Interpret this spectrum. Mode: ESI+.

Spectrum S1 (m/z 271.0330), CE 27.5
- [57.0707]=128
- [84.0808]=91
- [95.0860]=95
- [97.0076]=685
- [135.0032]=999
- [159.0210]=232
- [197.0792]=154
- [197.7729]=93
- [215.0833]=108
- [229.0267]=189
Unknown. The spectrum may be mixed. Retention 32.8 min.

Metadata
Sample origin: Homo sapiens
Acquired on: Thermo Q Exactive Orbitrap
Sample metadata: time: day 6; treatment: adipogenic differentiation cocktail; material: Adipocyte spheroids; extract: ACN phase; strain: TERT-hWA; method: ACN phase; reversed phase C18; positive mode
Data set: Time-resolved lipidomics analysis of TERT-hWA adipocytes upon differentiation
